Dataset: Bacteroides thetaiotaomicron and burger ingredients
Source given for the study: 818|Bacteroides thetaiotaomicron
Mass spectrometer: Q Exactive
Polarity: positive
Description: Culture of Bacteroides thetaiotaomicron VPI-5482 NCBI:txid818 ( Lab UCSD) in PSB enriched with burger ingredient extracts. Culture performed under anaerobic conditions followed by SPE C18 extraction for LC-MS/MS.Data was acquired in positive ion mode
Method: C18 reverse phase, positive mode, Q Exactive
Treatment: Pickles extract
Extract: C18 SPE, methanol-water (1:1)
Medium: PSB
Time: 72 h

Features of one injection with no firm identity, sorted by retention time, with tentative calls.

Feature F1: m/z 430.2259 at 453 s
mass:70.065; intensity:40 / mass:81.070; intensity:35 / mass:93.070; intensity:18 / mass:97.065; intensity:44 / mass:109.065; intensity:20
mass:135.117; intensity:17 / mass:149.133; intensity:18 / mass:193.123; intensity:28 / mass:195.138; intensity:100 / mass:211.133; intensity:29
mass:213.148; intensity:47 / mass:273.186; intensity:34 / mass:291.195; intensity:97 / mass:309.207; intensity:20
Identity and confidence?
Likely formula C21H35NO6S ([M+H]+, ion C21H36NO6S+). This scan alone may not settle the call.
Fragment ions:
- m/z 309.207 C18H29O4+
- m/z 291.195 C18H27O3+
- m/z 273.186 C18H25O2+
- m/z 213.148 C12H21O3+
- m/z 211.133 C12H19O3+
- m/z 195.138 C12H19O2+
- m/z 193.123 C12H17O2+
- m/z 149.133 C11H17+
- m/z 135.117 C10H15+
- m/z 109.065 C7H9O+
- m/z 97.065 C6H9O+
- m/z 93.070 C7H9+
- m/z 81.070 C6H9+
- m/z 70.065 C4H8N+

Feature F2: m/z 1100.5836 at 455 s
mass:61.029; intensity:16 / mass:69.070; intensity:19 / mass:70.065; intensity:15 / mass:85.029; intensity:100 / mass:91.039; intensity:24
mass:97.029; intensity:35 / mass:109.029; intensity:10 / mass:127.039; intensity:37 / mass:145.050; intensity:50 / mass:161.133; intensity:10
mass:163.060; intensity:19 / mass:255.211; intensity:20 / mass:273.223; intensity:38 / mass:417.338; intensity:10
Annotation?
Tentatively CC(CCC1(O)OC2CC3C4CCC5CC(OC6OC(CO)C(O)C(O)C6OC6OC(CO)C(OC7OC(CO)C(O)C(O)C7O)C(O)C6O)CCC5(C)C4CCC3(C)C2C1C)COC1OC(CO)C(O)C(O)C1O or a related isomer (C51H86O24, [M+NH4]+).
Possible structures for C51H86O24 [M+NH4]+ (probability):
- CC(CCC1(O)OC2CC3C4CCC5CC(OC6OC(CO)C(OC7OC(CO)C(O)C(O)C7O)C(O)C6OC6OC(CO)C(O)C(O)C6O)CCC5(C)C4CCC3(C)C2C1C)COC1OC(CO)C(O)C(O)C1O: 11%
- CC(CCC1(O)OC2CC3C4CCC5CC(OC6OC(CO)C(O)C(O)C6OC6OC(CO)C(OC7OC(CO)C(O)C(O)C7O)C(O)C6O)CCC5(C)C4CCC3(C)C2C1C)COC1OC(CO)C(O)C(O)C1O: 8%
- Tomatoside A, CC(CCC1(O)OC2CC3C4CCC5CC(OC6OC(CO)C(OC7OC(CO)C(O)C(O)C7OC7OC(CO)C(O)C(O)C7O)C(O)C6O)CCC5(C)C4CCC3(C)C2C1C)COC1OC(CO)C(O)C(O)C1O: 5%
- CC(CCC1(O)OC2CC3C4CCC5CC(OC6OC(CO)C(OC7OC(CO)C(O)C(O)C7O)C(OC7OC(CO)C(O)C(O)C7O)C6O)CCC5(C)C4CCC3(C)C2C1C)COC1OC(CO)C(O)C(O)C1O: 4%
- CC(CCC1(O)OC2CC3C4CCC5CC(OC6OC(CO)C(OC7OC(CO)C(OC8OC(CO)C(O)C(O)C8O)C(O)C7O)C(O)C6O)CCC5(C)C4CCC3(C)C2C1C)COC1OC(CO)C(O)C(O)C1O: 4%
- none of these: 68%
Fragment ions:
- m/z 417.338 C27H45O3+
- m/z 273.223 C19H29O+
- m/z 255.211 C19H27+
- m/z 163.060 C6H11O5+
- m/z 161.133 C12H17+
- m/z 145.050 C6H9O4+
- m/z 127.039 C6H7O3+
- m/z 109.029 C6H5O2+
- m/z 97.029 C5H5O2+
- m/z 91.039 C3H7O3+
- m/z 85.029 C4H5O2+
- m/z 69.070 C5H9+
- m/z 61.029 C2H5O2+

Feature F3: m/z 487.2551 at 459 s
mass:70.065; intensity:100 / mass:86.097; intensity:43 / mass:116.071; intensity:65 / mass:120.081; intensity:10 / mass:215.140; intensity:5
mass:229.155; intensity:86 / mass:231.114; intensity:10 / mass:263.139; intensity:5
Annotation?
Tentative composition C25H35N4O6+.
Possible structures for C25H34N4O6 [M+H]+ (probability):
- CC(C)CC(NC(=O)C(Cc1ccccc1)NC(=O)C1CCC(=O)N1)C(=O)N1CCCC1C(=O)O (in silico): 14%
- none of these: 86%
Fragment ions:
- m/z 263.139 C14H19N2O3+
- m/z 231.114 C13H15N2O2+
- m/z 229.155 C11H21N2O3+
- m/z 215.140 C10H19N2O3+
- m/z 120.081 C8H10N+
- m/z 116.071 C5H10NO2+
- m/z 86.097 C5H12N+
- m/z 70.065 C4H8N+

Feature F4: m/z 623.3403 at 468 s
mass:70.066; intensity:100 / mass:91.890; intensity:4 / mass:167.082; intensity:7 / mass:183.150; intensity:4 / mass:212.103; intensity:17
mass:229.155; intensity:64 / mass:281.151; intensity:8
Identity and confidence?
Tentative composition C29H47N6O9+.
Fragment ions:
- m/z 229.155 C11H21N2O3+
- m/z 212.103 C9H14N3O3+
- m/z 183.150 C10H19N2O+
- m/z 167.082 C8H11N2O2+
- m/z 70.066 C4H8N+

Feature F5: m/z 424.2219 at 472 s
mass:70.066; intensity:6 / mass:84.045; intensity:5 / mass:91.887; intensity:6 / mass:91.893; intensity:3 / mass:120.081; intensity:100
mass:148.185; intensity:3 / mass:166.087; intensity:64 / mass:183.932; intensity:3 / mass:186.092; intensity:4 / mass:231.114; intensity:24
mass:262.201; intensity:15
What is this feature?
Small ions: 120.081 C8H10N+, 84.045 C4H6NO+, 70.066 C4H8N+. Commonly read as 120.081 (phenylalanine immonium), though other structures fit. Formula: undetermined. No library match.

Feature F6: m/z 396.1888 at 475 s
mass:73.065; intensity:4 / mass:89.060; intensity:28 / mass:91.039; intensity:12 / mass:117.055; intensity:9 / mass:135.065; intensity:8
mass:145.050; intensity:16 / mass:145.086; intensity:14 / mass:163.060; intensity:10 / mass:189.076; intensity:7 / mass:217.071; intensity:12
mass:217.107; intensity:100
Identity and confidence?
Tentative composition C16H30NO10+. This scan alone may not settle the call.
Possible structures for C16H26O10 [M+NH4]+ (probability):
- CC(O)C(=O)OC(C)C(=O)OC(C)C(=O)OC(C)C(=O)OC(C)C(C)O (in silico): 12%
- none of these: 88%
Fragment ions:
- m/z 217.107 C10H17O5+
- m/z 217.071 C9H13O6+
- m/z 189.076 C8H13O5+
- m/z 163.060 C6H11O5+
- m/z 145.086 C7H13O3+
- m/z 145.050 C6H9O4+
- m/z 135.065 C5H11O4+
- m/z 117.055 C5H9O3+
- m/z 91.039 C3H7O3+
- m/z 89.060 C4H9O2+

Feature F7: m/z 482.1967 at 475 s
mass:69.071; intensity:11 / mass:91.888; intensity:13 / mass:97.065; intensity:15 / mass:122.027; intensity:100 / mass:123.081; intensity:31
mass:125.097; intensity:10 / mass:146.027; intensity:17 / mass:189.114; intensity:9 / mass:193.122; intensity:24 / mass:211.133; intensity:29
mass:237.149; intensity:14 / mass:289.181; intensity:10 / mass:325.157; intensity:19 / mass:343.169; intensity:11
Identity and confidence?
Small ions: 123.081 C8H11O+, 97.065 C6H9O+, 69.071 C5H9+. Formula: undetermined. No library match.

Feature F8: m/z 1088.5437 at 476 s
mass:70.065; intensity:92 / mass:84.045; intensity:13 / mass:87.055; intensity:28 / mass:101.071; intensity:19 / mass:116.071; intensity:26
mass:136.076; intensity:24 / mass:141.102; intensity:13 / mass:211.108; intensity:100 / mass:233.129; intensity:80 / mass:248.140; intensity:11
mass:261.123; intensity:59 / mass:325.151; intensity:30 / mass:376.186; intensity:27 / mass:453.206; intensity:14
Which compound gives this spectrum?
Tentative composition C53H74N11O14+.
Fragment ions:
- m/z 261.123 C14H17N2O3+
- m/z 248.140 C13H18N3O2+
- m/z 233.129 C13H17N2O2+
- m/z 211.108 C10H15N2O3+
- m/z 141.102 C7H13N2O+
- m/z 136.076 C8H10NO+
- m/z 116.071 C5H10NO2+
- m/z 101.071 C4H9N2O+
- m/z 87.055 C3H7N2O+
- m/z 84.045 C4H6NO+
- m/z 70.065 C4H8N+
